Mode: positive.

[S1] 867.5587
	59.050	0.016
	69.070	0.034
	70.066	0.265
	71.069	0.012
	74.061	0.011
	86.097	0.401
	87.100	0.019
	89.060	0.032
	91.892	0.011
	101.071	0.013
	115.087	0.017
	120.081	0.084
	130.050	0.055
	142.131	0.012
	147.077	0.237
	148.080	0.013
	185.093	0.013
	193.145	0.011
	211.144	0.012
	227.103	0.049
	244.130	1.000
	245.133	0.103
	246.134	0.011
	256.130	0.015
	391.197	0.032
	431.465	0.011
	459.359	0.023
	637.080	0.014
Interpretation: By mass alone: 147.077 C5H11N2O3+, 130.050 C5H8NO3+, 120.081 C8H10N+, 86.097 C5H12N+, 70.066 C4H8N+. Possible markers: 86.097 (leucine or isoleucine immonium), 70.066 (proline immonium). RT = 343 s

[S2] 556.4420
	59.050	0.010
	73.065	0.014
	87.044	0.045 <C4H7O2+>
	89.060	1.000 <C4H9O2+>
	90.063	0.038
	131.071	0.013
	133.086	0.599 <C6H13O3+>
	134.089	0.029
	142.027	0.016
	177.112	0.126 <C8H17O4+>
	221.139	0.016
	283.176	0.019
	327.202	0.015
	371.228	0.136 <C16H35O9+>
	372.231	0.023
Interpretation: Likely Octaethylene glycol monododecyl ether, CCCCCCCCCCCCOCCOCCOCCOCCOCCOCCOCCOCCO or a close isomer (C28H58O9, [M+NH4]+). Class: Organooxygen compounds. Confidence 0.74. RT = 344 s.
Candidates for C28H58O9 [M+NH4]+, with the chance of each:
  Octaethylene glycol monododecyl ether, CCCCCCCCCCCCOCCOCCOCCOCCOCCOCCOCCOCCO 74%
  none of these 26%

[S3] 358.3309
	55.055	0.104 <C4H7+>
	57.034	0.371 <C3H5O+>
	57.070	0.126 <C4H9+>
	67.055	0.222 <C5H7+>
	69.070	0.249 <C5H9+>
	71.086	0.105 <C5H11+>
	75.044	0.458 <C3H7O2+>
	81.070	0.524 <C6H9+>
	83.086	0.363 <C6H11+>
	85.101	0.052 <C6H13+>
	93.070	0.033
	95.086	0.717 <C7H11+>
	96.089	0.057
	97.101	0.500 <C7H13+>
	98.105	0.039
	103.039	0.061 <C4H7O3+>
	105.034	0.347
	109.101	0.404 <C8H13+>
	110.105	0.031
	111.117	0.228 <C8H15+>
	121.101	0.027
	123.117	0.227 <C9H15+>
	125.133	0.064 <C9H17+>
	137.133	0.097 <C10H17+>
	151.148	0.039
	163.076	1.000
	249.258	0.060 <C18H33+>
	267.269	0.079 <C18H35O+>
Interpretation: C21H44NO3+; most likely C21H40O3 as [M+NH4]+. No structure assigned. Confidence 0.89. RT = 345 s

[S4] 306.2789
	55.055	0.229 <C4H7+>
	67.055	0.287 <C5H7+>
	69.070	0.141 <C5H9+>
	79.055	0.197 <C6H7+>
	81.070	0.468 <C6H9+>
	83.086	0.204 <C6H11+>
	93.070	0.233 <C7H9+>
	95.049	1.000 <C6H7O+>
	95.086	0.387 <C7H11+>
	105.070	0.142 <C8H9+>
	107.086	0.207 <C8H11+>
	109.101	0.202 <C8H13+>
	119.086	0.225 <C9H11+>
	121.101	0.212
	123.081	0.146 <C8H11O+>
	125.096	0.136 <C8H13O+>
	135.117	0.175 <C10H15+>
	145.101	0.295 <C11H13+>
	147.081	0.202 <C10H11O+>
	149.096	0.262 <C10H13O+>
	151.112	0.268 <C10H15O+>
	159.117	0.163 <C12H15+>
	163.112	0.589 <C11H15O+>
	165.128	0.344 <C11H17O+>
	205.123	0.170
	237.149	0.204
	275.201	0.771
	306.280	0.594 <precursor>
Interpretation: Tentative composition C20H36NO+. This scan alone may not settle the call. Confidence 0.75. RT = 345 s

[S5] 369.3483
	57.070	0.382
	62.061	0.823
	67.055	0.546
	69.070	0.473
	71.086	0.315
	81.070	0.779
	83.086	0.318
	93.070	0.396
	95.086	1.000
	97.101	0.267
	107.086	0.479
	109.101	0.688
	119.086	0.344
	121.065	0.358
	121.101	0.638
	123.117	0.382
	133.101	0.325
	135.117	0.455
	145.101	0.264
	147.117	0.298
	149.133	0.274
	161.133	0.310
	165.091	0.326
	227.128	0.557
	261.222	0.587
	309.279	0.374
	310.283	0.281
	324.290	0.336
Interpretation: Ranked ion formulas (unconfirmed): C22H45N2O2+ 0.64. The first would be C22H44N2O2 as [M+H]+. Under C22H45N2O2+: peaks explained: 324.290 C20H38NO2+, 309.279 C20H37O2+, 165.091 C10H13O2+, 161.133 C12H17+, 149.133 C11H17+, 147.117 C11H15+, 145.101 C11H13+, 135.117 C10H15+, 133.101 C10H13+, 123.117 C9H15+, 121.065 C8H9O+, 119.086 C9H11+, 109.101 C8H13+, 107.086 C8H11+, 97.101 C7H13+, 95.086 C7H11+, 93.070 C7H9+, 83.086 C6H11+, 81.070 C6H9+, 71.086 C5H11+, 69.070 C5H9+, 67.055 C5H7+, 62.061 C2H8NO+, 57.070 C4H9+. Losses from the precursor: C2H7N to 324.290. RT = 346 s

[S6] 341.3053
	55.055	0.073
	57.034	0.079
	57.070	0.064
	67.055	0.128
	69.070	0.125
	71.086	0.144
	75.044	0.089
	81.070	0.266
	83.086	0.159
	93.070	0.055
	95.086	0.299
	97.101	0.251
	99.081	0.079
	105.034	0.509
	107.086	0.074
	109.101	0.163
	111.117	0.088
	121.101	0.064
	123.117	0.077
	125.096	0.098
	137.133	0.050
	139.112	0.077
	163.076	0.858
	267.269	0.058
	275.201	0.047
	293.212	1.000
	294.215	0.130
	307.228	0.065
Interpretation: The ion is C21H41O3+. RT = 347 s

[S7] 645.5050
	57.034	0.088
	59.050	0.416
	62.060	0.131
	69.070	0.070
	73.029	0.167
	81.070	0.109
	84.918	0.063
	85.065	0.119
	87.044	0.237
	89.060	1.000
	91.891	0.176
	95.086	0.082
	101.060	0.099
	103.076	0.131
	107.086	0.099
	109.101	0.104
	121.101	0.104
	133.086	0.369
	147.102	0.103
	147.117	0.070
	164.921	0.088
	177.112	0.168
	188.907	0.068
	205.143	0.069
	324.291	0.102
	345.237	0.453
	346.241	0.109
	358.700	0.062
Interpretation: By mass alone: 147.117 C11H15+, 147.102 C7H15O3+, 133.086 C6H13O3+, 109.101 C8H13+, 107.086 C8H11+, 103.076 C5H11O2+, 101.060 C5H9O2+, 95.086 C7H11+, 89.060 C4H9O2+, 87.044 C4H7O2+, 85.065 C5H9O+, 81.070 C6H9+, 73.029 C3H5O2+, 69.070 C5H9+, 62.060 C2H8NO+, 59.050 C3H7O+, 57.034 C3H5O+. Possible markers: 133.086 (polyethylene glycol unit), 89.060 (polyethylene glycol unit). RT = 347 s

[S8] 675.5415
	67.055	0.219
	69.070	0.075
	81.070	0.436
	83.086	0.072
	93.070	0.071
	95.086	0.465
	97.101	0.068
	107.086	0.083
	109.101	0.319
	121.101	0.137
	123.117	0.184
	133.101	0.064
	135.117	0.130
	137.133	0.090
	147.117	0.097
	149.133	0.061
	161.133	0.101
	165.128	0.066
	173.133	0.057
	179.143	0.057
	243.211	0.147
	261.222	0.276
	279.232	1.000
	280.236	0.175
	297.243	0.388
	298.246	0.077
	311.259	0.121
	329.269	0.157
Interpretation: Ranked ion formulas (unconfirmed): C38H75O9+ 0.83. The first would be C38H74O9 as [M+H]+. Under C38H75O9+: main product ions: 329.269 C19H37O4+, 311.259 C19H35O3+, 297.243 C18H33O3+, 279.232 C18H31O2+, 261.222 C18H29O+, 243.211 C18H27+, 179.143 C12H19O+, 173.133 C13H17+, 165.128 C11H17O+, 161.133 C12H17+, 149.133 C11H17+, 147.117 C11H15+, 137.133 C10H17+, 135.117 C10H15+, 133.101 C10H13+, 123.117 C9H15+, 109.101 C8H13+, 107.086 C8H11+, 97.101 C7H13+, 95.086 C7H11+, 93.070 C7H9+, 83.086 C6H11+, 81.070 C6H9+, 69.070 C5H9+, 67.055 C5H7+. RT = 347 s

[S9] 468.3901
	57.070	0.022
	71.086	0.016
	87.044	0.021
	89.060	1.000
	90.063	0.039
	98.984	0.029
	107.070	0.012
	133.086	0.542
	134.089	0.035
	151.097	0.014
	155.011	0.066
	173.021	0.012
	177.112	0.125
	195.123	0.029
	239.149	0.031
	283.176	0.373 <C12H27O7+>
	284.179	0.051
Interpretation: C24H54NO7+; most likely C24H50O7 as [M+NH4]+. No structure assigned. Class: Organooxygen compounds. Confidence 0.89. RT = 348 s.
Candidates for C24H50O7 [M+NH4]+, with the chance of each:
  Hexaethylene glycol monododecyl ether, CCCCCCCCCCCCOCCOCCOCCOCCOCCOCCO 15%
  CCCCCCCCCCC(C)OCCOCCOCCOCCOCCOCCO (in silico) 5%
  CCCCCCCC(CCCC)OCCOCCOCCOCCOCCOCCO 4%
  none of these 76%

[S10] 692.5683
	67.055	0.188 <C5H7+>
	69.070	0.074 <C5H9+>
	81.070	0.378 <C6H9+>
	83.086	0.071 <C6H11+>
	93.070	0.068 <C7H9+>
	95.086	0.407 <C7H11+>
	97.101	0.062 <C7H13+>
	107.086	0.077 <C8H11+>
	109.101	0.267 <C8H13+>
	119.086	0.052 <C9H11+>
	121.101	0.133
	123.117	0.182 <C9H15+>
	133.101	0.076 <C10H13+>
	135.117	0.120 <C10H15+>
	137.133	0.093 <C10H17+>
	147.117	0.094 <C11H15+>
	149.133	0.057 <C11H17+>
	161.133	0.094 <C12H17+>
	165.128	0.060 <C11H17O+>
	243.211	0.150 <C18H27+>
	261.222	0.293 <C18H29O+>
	279.232	1.000 <C18H31O2+>
	280.236	0.182
	293.248	0.052 <C19H33O2+>
	297.243	0.420 <C18H33O3+>
	298.246	0.075
	311.259	0.135 <C19H35O3+>
	329.269	0.213 <C19H37O4+>
Interpretation: Tentative composition C38H78NO9+. Confidence 0.50. RT = 348 s

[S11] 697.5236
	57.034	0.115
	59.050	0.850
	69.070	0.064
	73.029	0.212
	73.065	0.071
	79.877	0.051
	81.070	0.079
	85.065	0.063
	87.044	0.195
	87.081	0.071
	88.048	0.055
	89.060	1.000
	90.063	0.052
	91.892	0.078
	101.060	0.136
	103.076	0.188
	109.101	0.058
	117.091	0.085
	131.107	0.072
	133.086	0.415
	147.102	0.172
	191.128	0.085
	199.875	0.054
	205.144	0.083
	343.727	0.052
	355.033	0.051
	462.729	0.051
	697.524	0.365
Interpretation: Ranked ion formulas (unconfirmed): C38H74NaO9+ 0.30. By mass alone: 147.102 C7H15O3+, 133.086 C6H13O3+, 131.107 C7H15O2+, 117.091 C6H13O2+, 109.101 C8H13+, 103.076 C5H11O2+, 101.060 C5H9O2+, 89.060 C4H9O2+, 87.081 C5H11O+, 87.044 C4H7O2+, 85.065 C5H9O+, 81.070 C6H9+, 73.065 C4H9O+, 73.029 C3H5O2+, 69.070 C5H9+, 59.050 C3H7O+, 57.034 C3H5O+. Possible markers: 133.086 (polyethylene glycol unit), 89.060 (polyethylene glycol unit). RT = 348 s

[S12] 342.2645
	55.055	0.043 <C4H7+>
	67.055	0.052 <C5H7+>
	69.070	0.045 <C5H9+>
	71.086	0.097 <C5H11+>
	79.055	0.026
	81.070	0.068 <C6H9+>
	83.086	0.060 <C6H11+>
	93.070	0.035
	95.049	0.029
	95.086	0.068 <C7H11+>
	97.101	0.105 <C7H13+>
	99.081	0.063 <C6H11O+>
	105.034	0.230 <C7H5O+>
	107.086	0.054 <C8H11+>
	109.101	0.040 <C8H13+>
	121.101	0.041
	125.096	0.085 <C8H13O+>
	135.081	0.025
	139.112	0.042 <C9H15O+>
	153.091	0.021
	163.076	0.391 <C10H11O2+>
	164.079	0.030
	203.128	0.024
	275.201	0.035
	277.217	0.040
	293.212	1.000 <C18H29O3+>
	294.215	0.186
	307.227	0.075 <C19H31O3+>
Interpretation: Tentatively the lipid FA 19:3;O2 (C19H32O4, [M+NH4]+). Confidence 0.52. RT = 348 s

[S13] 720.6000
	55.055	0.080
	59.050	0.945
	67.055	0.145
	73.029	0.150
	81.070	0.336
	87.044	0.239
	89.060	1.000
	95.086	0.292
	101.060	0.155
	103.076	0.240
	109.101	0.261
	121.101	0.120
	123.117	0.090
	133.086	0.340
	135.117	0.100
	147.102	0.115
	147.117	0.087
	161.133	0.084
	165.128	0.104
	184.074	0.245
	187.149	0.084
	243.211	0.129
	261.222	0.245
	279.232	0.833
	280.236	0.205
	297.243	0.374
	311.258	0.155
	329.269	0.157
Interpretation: Ranked ion formulas (unconfirmed): C40H82NO9+ 0.86. Under C40H82NO9+: fragment formulas: 329.269 C19H37O4+, 311.258 C19H35O3+, 297.243 C18H33O3+, 279.232 C18H31O2+, 261.222 C18H29O+, 243.211 C18H27+, 187.149 C14H19+, 165.128 C11H17O+, 161.133 C12H17+, 147.117 C11H15+, 147.102 C7H15O3+, 135.117 C10H15+, 123.117 C9H15+, 109.101 C8H13+, 103.076 C5H11O2+, 101.060 C5H9O2+, 95.086 C7H11+, 87.044 C4H7O2+, 81.070 C6H9+, 73.029 C3H5O2+, 67.055 C5H7+, 59.050 C3H7O+, 55.055 C4H7+. RT = 349 s

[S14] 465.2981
	67.055	0.098 <C5H7+>
	69.070	0.091 <C5H9+>
	71.086	0.059 <C5H11+>
	81.070	0.183 <C6H9+>
	83.086	0.108 <C6H11+>
	85.029	0.070 <C4H5O2+>
	91.892	0.092
	93.070	0.062 <C7H9+>
	95.086	0.168 <C7H11+>
	97.065	0.059 <C6H9O+>
	97.101	0.097 <C7H13+>
	98.984	0.063
	107.086	0.143 <C8H11+>
	109.101	0.161 <C8H13+>
	121.101	0.081
	125.097	0.105 <C8H13O+>
	133.101	0.073 <C10H13+>
	135.117	0.061 <C10H15+>
	149.024	0.063 <C8H5O3+>
	151.076	0.133 <C9H11O2+>
	183.043	0.082 <C10H8NaO2+>
	294.316	0.193
	312.326	0.077
	313.214	0.140 <C19H30NaO2+>
	357.280	0.183 <C24H37O2+>
	381.277	0.138 <C24H38NaO2+>
	403.071	0.060
	465.298	1.000 <precursor>
Interpretation: C28H42NaO4+; most likely C28H42O4 as [M+Na]+. No structure assigned. This scan alone may not settle the call. Confidence 0.84. RT = 349 s

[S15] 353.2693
	55.055	0.107 <C4H7+>
	57.070	0.082 <C4H9+>
	67.055	0.565 <C5H7+>
	69.070	0.207 <C5H9+>
	71.086	0.124 <C5H11+>
	79.055	0.096 <C6H7+>
	81.070	1.000 <C6H9+>
	83.086	0.156 <C6H11+>
	93.070	0.205 <C7H9+>
	95.086	0.881 <C7H11+>
	97.101	0.107 <C7H13+>
	107.086	0.185 <C8H11+>
	109.101	0.363 <C8H13+>
	119.086	0.098 <C9H11+>
	121.101	0.245
	123.117	0.207 <C9H15+>
	133.102	0.112 <C10H13+>
	135.117	0.157 <C10H15+>
	137.133	0.133 <C10H17+>
	145.101	0.084 <C11H13+>
	147.117	0.111 <C11H15+>
	149.133	0.106 <C11H17+>
	159.118	0.107 <C12H15+>
	173.133	0.120 <C13H17+>
	261.221	0.141 <C18H29O+>
	279.232	0.158 <C18H31O2+>
	293.247	0.098 <C19H33O2+>
	353.268	0.092 <precursor>
Interpretation: Tentatively the lipid MG 18:3 (C21H36O4, [M+H]+). Confidence 0.56. RT = 349 s

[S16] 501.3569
	55.055	0.036 <C4H7+>
	69.070	0.070 <C5H9+>
	71.086	0.046 <C5H11+>
	81.070	0.170 <C6H9+>
	91.891	0.034
	93.070	0.135 <C7H9+>
	95.086	0.157 <C7H11+>
	99.081	0.037 <C6H11O+>
	105.070	0.053 <C8H9+>
	107.086	0.077 <C8H11+>
	109.101	0.111 <C8H13+>
	121.101	0.080
	123.117	0.051 <C9H15+>
	125.096	0.047 <C8H13O+>
	133.101	0.045 <C10H13+>
	135.117	0.056 <C10H15+>
	143.930	0.035
	145.029	0.050 <C9H5O2+>
	145.101	0.057 <C11H13+>
	149.097	0.063 <C10H13O+>
	161.133	0.074 <C12H17+>
	165.091	0.043 <C10H13O2+>
	167.070	0.130 <C9H11O3+>
	177.055	0.101 <C10H9O3+>
	189.163	0.034 <C14H21+>
	313.274	0.078 <C19H37O3+>
	325.819	0.034
	501.356	1.000 <precursor>
Interpretation: Tentative composition C31H49O5+. This scan alone may not settle the call. Confidence 0.87. RT = 349 s

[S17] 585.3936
	67.055	0.078 <C5H7+>
	69.070	0.071 <C5H9+>
	79.055	0.028
	81.070	0.168 <C6H9+>
	83.086	0.046 <C6H11+>
	95.086	0.166 <C7H11+>
	97.101	0.041 <C7H13+>
	107.086	0.031
	109.101	0.104 <C8H13+>
	119.086	0.047 <C9H11+>
	121.101	0.059
	123.117	0.069 <C9H15+>
	126.022	0.164 <C2H8NO3S+>
	133.101	0.034
	135.117	0.056 <C10H15+>
	137.096	0.030
	137.133	0.045 <C10H17+>
	147.117	0.047 <C11H15+>
	149.133	0.033
	161.133	0.039
	165.091	1.000 <C10H13O2+>
	166.095	0.117
	261.222	0.059 <C18H29O+>
	279.232	0.159 <C18H31O2+>
	291.269	0.036
	297.243	0.072 <C18H33O3+>
	334.205	0.027
	416.283	0.058 <C22H42NO4S+>
Interpretation: C31H57N2O6S+; most likely C31H53NO6S as [M+NH4]+. No structure assigned. This scan alone may not settle the call. Confidence 0.81. RT = 350 s.
Candidates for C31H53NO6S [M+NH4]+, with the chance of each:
  Cc1c(C)c2c(c(C)c1O)CCC(C)(CCCC(C)CCCC(C)CCCC(C)C(=O)NCCS(=O)(=O)O)O2 (in silico) 14%
  none of these 86%

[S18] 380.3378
	57.070	0.017
	71.086	0.020
	85.101	0.014
	87.044	0.010
	89.060	0.898
	90.063	0.040
	107.070	0.063 <C4H11O3+>
	133.086	0.436
	134.089	0.035
	145.043	0.010
	151.097	0.077 <C6H15O4+>
	177.112	0.069
	195.123	1.000 <C8H19O5+>
	196.126	0.072
Interpretation: Tentatively 3,6,9,12-Tetraoxatetracosan-1-ol, CCCCCCCCCCCCOCCOCCOCCOCCO or a related isomer (C20H42O5, [M+NH4]+). Class: Organooxygen compounds. Confidence 0.69. RT = 350 s.
Candidates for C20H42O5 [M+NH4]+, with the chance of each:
  3,6,9,12-Tetraoxatetracosan-1-ol, CCCCCCCCCCCCOCCOCCOCCOCCO 69%
  2-[2-[2-(2-dodecan-2-yloxyethoxy)ethoxy]ethoxy]ethanol, CCCCCCCCCCC(C)OCCOCCOCCOCCO 9%
  2-[2-[2-(2-dodecan-3-yloxyethoxy)ethoxy]ethoxy]ethanol, CCCCCCCCCC(CC)OCCOCCOCCOCCO 6%
  none of these 16%

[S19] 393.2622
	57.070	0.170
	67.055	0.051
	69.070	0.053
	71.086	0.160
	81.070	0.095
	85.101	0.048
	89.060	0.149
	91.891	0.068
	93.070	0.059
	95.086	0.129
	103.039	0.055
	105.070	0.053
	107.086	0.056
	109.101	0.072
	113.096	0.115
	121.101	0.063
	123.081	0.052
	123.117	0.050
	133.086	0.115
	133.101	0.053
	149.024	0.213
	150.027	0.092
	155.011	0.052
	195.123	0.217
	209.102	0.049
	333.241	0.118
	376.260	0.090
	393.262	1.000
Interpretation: Losses from the precursor: C2H4O2 to 333.241. By mass alone: 133.101 C10H13+, 133.086 C6H13O3+, 123.117 C9H15+, 123.081 C8H11O+, 113.096 C7H13O+, 109.101 C8H13+, 107.086 C8H11+, 105.070 C8H9+, 103.039 C4H7O3+, 95.086 C7H11+, 93.070 C7H9+, 89.060 C4H9O2+, 85.101 C6H13+, 81.070 C6H9+, 71.086 C5H11+, 69.070 C5H9+, 67.055 C5H7+, 57.070 C4H9+. Possible markers: 133.086 (polyethylene glycol unit), 89.060 (polyethylene glycol unit). RT = 351 s

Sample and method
Source: Mus musculus
MS platform: Q Exactive
Preparation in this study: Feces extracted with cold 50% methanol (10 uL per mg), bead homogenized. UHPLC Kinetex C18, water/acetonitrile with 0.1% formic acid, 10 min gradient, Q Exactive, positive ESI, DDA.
Method: C18 positive mode DDA Q Exactive
Material: feces
Dataset: Maternal Infant Mouse Antibiotics
Keywords: antibiotics, milk
Accession: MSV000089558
